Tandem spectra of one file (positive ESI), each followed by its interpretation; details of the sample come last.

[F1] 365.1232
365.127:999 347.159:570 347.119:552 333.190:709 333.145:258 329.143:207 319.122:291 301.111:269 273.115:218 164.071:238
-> Likely formula C18H20O8 ([M+H]+, ion C18H21O8+). Elutes at 211 s.

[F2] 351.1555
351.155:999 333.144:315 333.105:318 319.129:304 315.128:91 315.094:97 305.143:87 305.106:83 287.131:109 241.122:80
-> Tentative composition C17H23N2O6+. Elutes at 211 s.
Assigned peaks: 241.122: C16H17O2+ | 319.129: C16H19N2O5+ (loss of CH4O) | 333.144: C17H21N2O5+ (loss of H2O) | 351.155: C17H23N2O6+ (precursor)

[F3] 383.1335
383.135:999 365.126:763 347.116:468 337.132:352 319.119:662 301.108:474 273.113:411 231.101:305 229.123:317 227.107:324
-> Likely formula C18H22O9 ([M+H]+, ion C18H23O9+). Elutes at 212 s.
Assigned peaks: 227.107: C15H15O2+ | 229.123: C15H17O2+ | 231.101: C14H15O3+ | 273.113: C16H17O4+ | 301.108: C17H17O5+ (loss of CH6O4) | 383.135: C18H23O9+ (precursor)

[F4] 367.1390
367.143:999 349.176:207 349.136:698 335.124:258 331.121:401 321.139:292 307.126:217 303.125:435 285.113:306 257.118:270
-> Composition C18H23O8+; not identified further. This scan alone may not settle the call. Elutes at 212 s.

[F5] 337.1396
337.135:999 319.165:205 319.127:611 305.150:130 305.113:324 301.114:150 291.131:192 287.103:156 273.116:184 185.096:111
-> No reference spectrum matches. No confident formula. Neutral losses: CH4O to 305.113. Elutes at 215 s.

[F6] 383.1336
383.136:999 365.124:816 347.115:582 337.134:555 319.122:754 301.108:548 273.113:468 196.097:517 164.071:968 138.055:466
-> Likely formula C18H22O9 ([M+H]+, ion C18H23O9+). This scan alone may not settle the call. Elutes at 218 s.
Assigned peaks: 273.113: C16H17O4+ | 301.108: C17H17O5+ (loss of CH6O4) | 365.124: C18H21O8+ (loss of H2O) | 383.136: C18H23O9+ (precursor)

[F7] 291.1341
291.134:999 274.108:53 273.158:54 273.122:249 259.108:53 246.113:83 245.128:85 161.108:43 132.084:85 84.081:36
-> Composition C15H19N2O4+; not identified further. Elutes at 221 s.

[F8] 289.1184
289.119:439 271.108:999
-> Likely formula C15H16N2O4 ([M+H]+, ion C15H17N2O4+). Elutes at 221 s.
Assigned peaks: 271.108: C15H15N2O3+ (loss of H2O) | 289.119: C15H17N2O4+ (precursor)

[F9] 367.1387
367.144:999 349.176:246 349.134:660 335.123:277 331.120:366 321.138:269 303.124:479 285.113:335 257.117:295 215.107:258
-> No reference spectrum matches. No confident formula. Elutes at 224 s.

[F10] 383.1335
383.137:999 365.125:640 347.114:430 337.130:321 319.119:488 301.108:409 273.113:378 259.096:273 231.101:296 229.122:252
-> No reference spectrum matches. No confident formula. Elutes at 224 s.

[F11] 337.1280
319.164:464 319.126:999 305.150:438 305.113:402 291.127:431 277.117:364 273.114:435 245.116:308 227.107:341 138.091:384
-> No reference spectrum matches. No confident formula. Fragments with one fitting formula: 138.091 C8H12NO+. Elutes at 227 s.

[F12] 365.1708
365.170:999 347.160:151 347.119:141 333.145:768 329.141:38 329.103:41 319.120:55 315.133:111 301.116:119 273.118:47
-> Tentative composition C18H25N2O6+. This spectrum alone may not be enough to confirm it. Elutes at 228 s.
Assigned peaks: 315.133: C17H19N2O4+ (loss of CH6O2) | 333.145: C17H21N2O5+ (loss of CH4O) | 347.160: C18H23N2O5+ (loss of H2O) | 365.170: C18H25N2O6+ (precursor)

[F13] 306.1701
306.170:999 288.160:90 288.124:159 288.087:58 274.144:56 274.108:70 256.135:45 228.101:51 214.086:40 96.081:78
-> Composition C17H24NO4+; not identified further. This scan alone may not settle the call. Elutes at 229 s.

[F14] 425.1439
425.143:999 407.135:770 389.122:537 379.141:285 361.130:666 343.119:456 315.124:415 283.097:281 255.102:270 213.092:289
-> Reads as calcium adduct ion (CaC15H31NO8S+). Elutes at 232 s.

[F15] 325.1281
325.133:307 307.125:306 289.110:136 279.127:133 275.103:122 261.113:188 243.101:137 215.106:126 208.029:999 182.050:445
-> Likely formula C16H20O7 ([M+H]+, ion C16H21O7+). Elutes at 232 s.

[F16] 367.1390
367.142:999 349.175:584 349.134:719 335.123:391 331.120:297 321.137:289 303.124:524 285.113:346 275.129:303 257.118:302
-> Likely formula C18H22O8 ([M+H]+, ion C18H23O8+). Elutes at 236 s.

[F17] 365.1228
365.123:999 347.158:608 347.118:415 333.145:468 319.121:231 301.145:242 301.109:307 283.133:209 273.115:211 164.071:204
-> Tentative composition C18H21O8+. This scan alone may not settle the call. Elutes at 237 s.

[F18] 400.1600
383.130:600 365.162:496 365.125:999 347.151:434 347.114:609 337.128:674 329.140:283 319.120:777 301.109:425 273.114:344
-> Likely formula C18H22O9 ([M+NH4]+, ion C18H26NO9+). Elutes at 241 s.

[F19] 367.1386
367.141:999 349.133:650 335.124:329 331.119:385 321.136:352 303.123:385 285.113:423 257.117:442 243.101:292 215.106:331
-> Likely formula C18H22O8 ([M+H]+, ion C18H23O8+). Elutes at 242 s.
Assigned peaks: 215.106: C14H15O2+ | 243.101: C15H15O3+ | 257.117: C16H17O3+ | 285.113: C17H17O4+ (loss of CH6O4) | 303.123: C17H19O5+ (loss of CH2O2 + H2O) | 367.141: C18H23O8+ (precursor)

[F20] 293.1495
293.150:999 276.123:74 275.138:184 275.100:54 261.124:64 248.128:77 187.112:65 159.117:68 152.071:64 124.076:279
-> Likely formula C15H20N2O4 ([M+H]+, ion C15H21N2O4+). Elutes at 243 s.
Assigned peaks: 124.076: C7H10NO+ | 152.071: C8H10NO2+ | 159.117: C12H15+ | 187.112: C13H15O+ | 248.128: C14H18NO3+ (loss of CH3NO) | 261.124: C14H17N2O3+ (loss of CH4O) | 276.123: C15H18NO4+ (loss of NH3) | 293.150: C15H21N2O4+ (precursor)

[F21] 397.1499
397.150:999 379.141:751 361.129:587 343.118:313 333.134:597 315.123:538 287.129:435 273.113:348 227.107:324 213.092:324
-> Likely formula C19H24O9 ([M+H]+, ion C19H25O9+). Elutes at 247 s.
Assigned peaks: 213.092: C14H13O2+ | 227.107: C15H15O2+ | 273.113: C16H17O4+ | 287.129: C17H19O4+ | 315.123: C18H19O5+ (loss of CH6O4) | 333.134: C18H21O6+ (loss of CH2O2 + H2O) | 343.118: C19H19O6+ (loss of 3 H2O) | 361.129: C19H21O7+ (loss of 2 H2O) | 397.150: C19H25O9+ (precursor)

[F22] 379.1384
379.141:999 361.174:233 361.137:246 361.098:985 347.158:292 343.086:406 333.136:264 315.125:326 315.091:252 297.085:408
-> Tentative composition C19H23O8+. Elutes at 247 s.

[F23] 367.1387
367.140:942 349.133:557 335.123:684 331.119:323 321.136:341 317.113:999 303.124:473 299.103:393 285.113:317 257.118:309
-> Likely formula C18H22O8 ([M+H]+, ion C18H23O8+). Elutes at 248 s.

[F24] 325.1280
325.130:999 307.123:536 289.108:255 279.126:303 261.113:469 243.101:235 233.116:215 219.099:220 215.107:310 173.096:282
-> Likely formula C16H20O7 ([M+H]+, ion C16H21O7+). Elutes at 249 s.
Assigned peaks: 173.096: C12H13O+ | 215.107: C14H15O2+ | 243.101: C15H15O3+ (loss of CH6O4) | 261.113: C15H17O4+ (loss of CH2O2 + H2O) | 289.108: C16H17O5+ (loss of 2 H2O) | 325.130: C16H21O7+ (precursor)

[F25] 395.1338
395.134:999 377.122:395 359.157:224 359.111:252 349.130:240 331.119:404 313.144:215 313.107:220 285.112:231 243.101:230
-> Likely formula C19H22O9 ([M+H]+, ion C19H23O9+). Elutes at 250 s.
Assigned peaks: 243.101: C15H15O3+ | 285.112: C17H17O4+ | 313.107: C18H17O5+ (loss of CH6O4) | 331.119: C18H19O6+ (loss of CH2O2 + H2O) | 377.122: C19H21O8+ (loss of H2O) | 395.134: C19H23O9+ (precursor)

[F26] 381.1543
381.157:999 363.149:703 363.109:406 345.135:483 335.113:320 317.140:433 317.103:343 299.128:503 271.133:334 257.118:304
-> Likely formula C19H24O8 ([M+H]+, ion C19H25O8+). Elutes at 251 s.
Assigned peaks: 257.118: C16H17O3+ | 271.133: C17H19O3+ | 299.128: C18H19O4+ (loss of CH6O4) | 317.103: C17H17O6+ (loss of C2H8O2) | 317.140: C18H21O5+ (loss of CH2O2 + H2O) | 335.113: C17H19O7+ (loss of C2H6O) | 345.135: C19H21O6+ (loss of 2 H2O) | 381.157: C19H25O8+ (precursor)

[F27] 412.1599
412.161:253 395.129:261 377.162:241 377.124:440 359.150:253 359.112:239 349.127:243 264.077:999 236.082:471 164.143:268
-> Composition C19H26NO9+; not identified further. This scan alone may not settle the call. Elutes at 252 s.

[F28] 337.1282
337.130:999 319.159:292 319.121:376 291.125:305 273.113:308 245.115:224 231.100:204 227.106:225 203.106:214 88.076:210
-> Tentative composition C17H21O7+. Elutes at 258 s.
Assigned peaks: 203.106: C13H15O2+ | 227.106: C15H15O2+ | 273.113: C16H17O4+ (loss of CH2O2 + H2O) | 337.130: C17H21O7+ (precursor)

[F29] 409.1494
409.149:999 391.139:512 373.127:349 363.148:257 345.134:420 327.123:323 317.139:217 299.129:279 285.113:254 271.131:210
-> Tentatively Eurycomanone, C=C1C(O)C2(O)OCC34C(CC5C(C)=CC(=O)C(O)C5(C)C23)OC(=O)C(O)C14O or a related isomer (C20H24O9, [M+H]+). Elutes at 259 s.
Assigned peaks: 285.113: C17H17O4+ | 299.129: C18H19O4+ | 317.139: C18H21O5+ (loss of C2H4O4) | 327.123: C19H19O5+ (loss of CH6O4) | 345.134: C19H21O6+ (loss of CH2O2 + H2O) | 391.139: C20H23O8+ (loss of H2O) | 409.149: C20H25O9+ (precursor)
Chance of each structure for C20H24O9 [M+H]+: Eurycomanone, C=C1C(O)C2(O)OCC34C(CC5C(C)=CC(=O)C(O)C5(C)C23)OC(=O)C(O)C14O 19% | CC1C(=O)OC2C(O)C34C5CC(C(C)(C)C)C36CC(=O)OC6OC4(C(=O)O5)C12O 9% | CC1=CC(=O)C(O)C2(C)C1CC1OC(=O)C(O)C3(O)C(C)C4(O)C(=O)OCC13C42 7% | something else 65%

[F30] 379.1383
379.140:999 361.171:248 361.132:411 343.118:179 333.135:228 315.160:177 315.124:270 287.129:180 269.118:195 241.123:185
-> Composition C19H23O8+; not identified further. Elutes at 259 s.
Assigned peaks: 241.123: C16H17O2+ | 269.118: C17H17O3+ | 343.118: C19H19O6+ (loss of 2 H2O) | 379.140: C19H23O8+ (precursor)

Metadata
Source given for the study: environmental samples
Instrument: Q Exactive
Material: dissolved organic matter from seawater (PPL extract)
Extract: solid phase extraction (PPL), methanol
Method: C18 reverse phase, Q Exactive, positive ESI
Data set: Lab ETNP 2017 and 2018
